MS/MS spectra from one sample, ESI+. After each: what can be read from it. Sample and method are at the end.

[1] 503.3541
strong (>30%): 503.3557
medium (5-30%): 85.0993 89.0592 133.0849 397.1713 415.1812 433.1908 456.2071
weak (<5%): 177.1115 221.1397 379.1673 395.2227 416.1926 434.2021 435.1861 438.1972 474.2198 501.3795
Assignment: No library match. No formula scored well. Fragments with one fitting formula: 89.0592 C4H9O2+. Retention 358 s.

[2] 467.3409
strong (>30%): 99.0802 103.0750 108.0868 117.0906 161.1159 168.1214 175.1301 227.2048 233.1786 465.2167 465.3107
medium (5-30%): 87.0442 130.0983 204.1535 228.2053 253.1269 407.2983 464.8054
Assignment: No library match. No formula scored well. Fragments with one fitting formula: 117.0906 C6H13O2+, 103.0750 C5H11O2+, 99.0802 C6H11O+, 87.0442 C4H7O2+. Retention 366 s.

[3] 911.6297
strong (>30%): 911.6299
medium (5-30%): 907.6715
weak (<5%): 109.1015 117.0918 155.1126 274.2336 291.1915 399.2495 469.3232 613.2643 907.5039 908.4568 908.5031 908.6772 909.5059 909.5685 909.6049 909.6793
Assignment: Composition C45H92NaO16+; not identified further. This ion alone may not settle the call. Retention 368 s.

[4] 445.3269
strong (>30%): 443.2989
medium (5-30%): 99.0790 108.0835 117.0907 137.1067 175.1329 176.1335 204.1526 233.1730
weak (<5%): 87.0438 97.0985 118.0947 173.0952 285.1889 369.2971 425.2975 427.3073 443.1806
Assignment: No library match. No formula scored well. Fragments with one fitting formula: 137.1067 C8H13N2+, 117.0907 C6H13O2+. Retention 368 s.

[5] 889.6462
strong (>30%): 117.0908 [C6H13O2+] 175.1340 233.1741 [C12H25O4+] 291.2163 [C15H31O5+] 889.6442 [C45H93O16+ precursor]
medium (5-30%): 99.0794 [C6H11O+] 115.0740 176.1404 235.1444 289.2021 349.2552 407.3022 465.3494 [C35H45+] 523.3779 597.3062 885.5186 887.4974 887.5923
Assignment: [M+H]+ of C45H92O16; best candidate, uncertain: CC(O)COC(C)COC(C)COC(C)COC(C)COC(C)COC(C)COC(C)COC(C)COC(C)COC(C)COC(C)COC(C)COC(C)COC(C)CO. This scan alone may not settle the call. Retention 368 s.
Chance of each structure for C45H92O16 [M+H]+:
- 0.65 CC(O)COC(C)COC(C)COC(C)COC(C)COC(C)COC(C)COC(C)COC(C)COC(C)COC(C)COC(C)COC(C)COC(C)COC(C)CO
- 0.35 something else

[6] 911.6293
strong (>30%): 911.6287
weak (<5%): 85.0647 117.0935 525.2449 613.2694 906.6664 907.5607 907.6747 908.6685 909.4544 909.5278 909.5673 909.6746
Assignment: Best ion formula, uncertain: C45H92NaO16+. This ion alone may not settle the call. Retention 369 s.

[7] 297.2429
strong (>30%): 95.0856 [C7H11+] 109.1000 [C8H13+] 169.1221 [C10H17O2+] 279.2334
medium (5-30%): 79.0555 81.0694 [C6H9+] 107.0864 123.1161 [C9H15+] 127.1093 139.1113 [C9H15O+] 153.1306 155.1398 163.1114 [C11H15O+] 209.1573 251.2369 [C17H31O+ (CH2O2 lost)] 261.2206 [C18H29O+ (2 H2O lost)] 280.2304 297.2467
Assignment: Composition C18H33O3+; not identified further. This scan alone may not settle the call. Retention 369 s.

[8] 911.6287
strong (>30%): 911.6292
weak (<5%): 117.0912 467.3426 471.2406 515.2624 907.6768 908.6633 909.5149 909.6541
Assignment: Best ion formula, uncertain: C45H92NaO16+. This ion alone may not settle the call. Retention 370 s.

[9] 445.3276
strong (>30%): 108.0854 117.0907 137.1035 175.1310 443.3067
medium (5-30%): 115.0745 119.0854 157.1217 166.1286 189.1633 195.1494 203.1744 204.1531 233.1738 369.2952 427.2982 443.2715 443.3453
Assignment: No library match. No formula scored well. Fragments with one fitting formula: 157.1217 C9H17O2+, 119.0854 C9H11+, 117.0907 C6H13O2+. Retention 370 s.

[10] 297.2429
strong (>30%): 183.1377 [C11H19O2+] 251.2372 [C17H31O+ (CH2O2 lost)]
medium (5-30%): 95.0840 109.0996 141.1267 [C9H17O+] 169.1573 [C11H21O+] 184.1422 252.2386 261.2203 [C18H29O+ (2 H2O lost)] 279.2299 [C18H31O2+ (H2O lost)] 280.2330
weak (<5%): 137.1335 163.1517
Assignment: Composition C18H33O3+; not identified further. This scan alone may not settle the call. Retention 372 s.

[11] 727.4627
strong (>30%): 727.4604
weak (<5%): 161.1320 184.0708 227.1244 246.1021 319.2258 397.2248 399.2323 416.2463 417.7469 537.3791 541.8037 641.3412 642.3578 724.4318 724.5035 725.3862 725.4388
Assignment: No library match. No formula scored well. Fragments with one fitting formula: 161.1320 C12H17+. Retention 372 s.

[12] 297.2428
strong (>30%): 183.1372 [C11H19O2+] 251.2368 [C17H31O+ (CH2O2 lost)] 279.2334
medium (5-30%): 81.0678 95.0844 [C7H11+] 99.0805 [C6H11O+] 135.1154 141.1275 [C9H17O+] 153.1263 [C10H17O+] 169.1577 [C11H21O+] 184.1419 233.2235 252.2392 261.2224 280.2337
weak (<5%): 123.1178 163.1470 [C12H19+] 297.2434 [C18H33O3+ precursor]
Assignment: Likely formula C18H32O3 ([M+H]+, ion C18H33O3+). Retention 372 s.

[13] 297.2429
strong (>30%): 153.1280 [C10H17O+] 183.1370 [C11H19O2+] 279.2319 [C18H31O2+ (H2O lost)]
medium (5-30%): 79.0508 81.0683 95.0832 109.0982 123.1152 135.1195 137.1326 [C10H17+] 163.1460 181.1645 233.2277 243.2091 [C18H27+ (3 H2O lost)] 251.2358 [C17H31O+ (CH2O2 lost)] 252.2396 261.2225 280.2376
Assignment: Likely formula C18H32O3 ([M+H]+, ion C18H33O3+). Retention 373 s.

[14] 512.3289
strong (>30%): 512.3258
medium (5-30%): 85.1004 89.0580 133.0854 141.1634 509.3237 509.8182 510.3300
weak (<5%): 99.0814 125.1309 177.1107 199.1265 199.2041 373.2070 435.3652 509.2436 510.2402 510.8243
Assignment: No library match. No formula scored well. Fragments with one fitting formula: 141.1634 C10H21+, 85.1004 C6H13+. Retention 375 s.

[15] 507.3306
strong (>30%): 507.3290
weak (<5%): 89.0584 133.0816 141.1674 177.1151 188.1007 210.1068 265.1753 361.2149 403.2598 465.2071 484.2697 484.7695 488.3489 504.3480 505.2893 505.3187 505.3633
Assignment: Best ion formula, uncertain: C29H47O7+. This scan alone may not settle the call. Retention 376 s.

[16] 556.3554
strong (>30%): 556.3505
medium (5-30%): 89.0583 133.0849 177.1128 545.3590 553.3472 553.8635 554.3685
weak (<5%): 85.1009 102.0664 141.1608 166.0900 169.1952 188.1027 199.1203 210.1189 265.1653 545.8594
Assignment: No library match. No formula scored well. Fragments with one fitting formula: 169.1952 C12H25+, 85.1009 C6H13+. Retention 377 s.

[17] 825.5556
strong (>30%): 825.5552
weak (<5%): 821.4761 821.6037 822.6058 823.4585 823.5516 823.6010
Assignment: Best ion formula, uncertain: C40H82NaO15+. This ion alone may not settle the call. Retention 378 s.

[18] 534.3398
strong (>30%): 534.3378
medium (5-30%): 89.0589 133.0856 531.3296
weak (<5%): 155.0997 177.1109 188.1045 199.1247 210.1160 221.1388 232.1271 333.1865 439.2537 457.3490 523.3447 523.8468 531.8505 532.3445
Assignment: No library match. No formula scored well. Fragments with one fitting formula: 133.0856 C6H13O3+, 89.0589 C4H9O2+. Retention 378 s.

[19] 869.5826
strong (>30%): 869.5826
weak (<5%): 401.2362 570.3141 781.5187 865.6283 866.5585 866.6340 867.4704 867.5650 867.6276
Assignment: Best ion formula, uncertain: C42H86NaO16+. This ion alone may not settle the call. Retention 378 s.

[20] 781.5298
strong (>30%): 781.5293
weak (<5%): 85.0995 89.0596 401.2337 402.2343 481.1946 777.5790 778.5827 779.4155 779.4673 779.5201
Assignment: Best ion formula, uncertain: C38H78NaO14+. This ion alone may not settle the call. Retention 378 s.

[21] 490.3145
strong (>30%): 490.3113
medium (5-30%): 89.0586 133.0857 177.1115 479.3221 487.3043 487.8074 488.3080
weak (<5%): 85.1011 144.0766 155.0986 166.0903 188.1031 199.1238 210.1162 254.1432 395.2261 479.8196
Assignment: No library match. No formula scored well. Fragments with one fitting formula: 133.0857 C6H13O3+, 85.1011 C6H13+. Retention 379 s.

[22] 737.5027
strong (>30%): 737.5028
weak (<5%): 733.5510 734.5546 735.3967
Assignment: Best ion formula, uncertain: C36H74NaO13+. This scan alone may not settle the call. Retention 379 s.

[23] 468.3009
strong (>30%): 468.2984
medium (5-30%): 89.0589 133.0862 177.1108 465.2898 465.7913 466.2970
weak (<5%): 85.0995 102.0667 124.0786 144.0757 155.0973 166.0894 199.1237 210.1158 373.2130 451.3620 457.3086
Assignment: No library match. No formula scored well. Fragments with one fitting formula: 144.0757 C5H10N3O2+, 133.0862 C6H13O3+, 89.0589 C4H9O2+. Retention 380 s.

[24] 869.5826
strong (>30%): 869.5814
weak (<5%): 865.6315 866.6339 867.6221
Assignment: Best ion formula, uncertain: C42H86NaO16+. This ion alone may not settle the call. Retention 380 s.

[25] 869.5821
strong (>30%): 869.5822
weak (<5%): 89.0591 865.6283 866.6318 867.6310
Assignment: Best ion formula, uncertain: C42H86NaO16+. This ion alone may not settle the call. Retention 380 s.
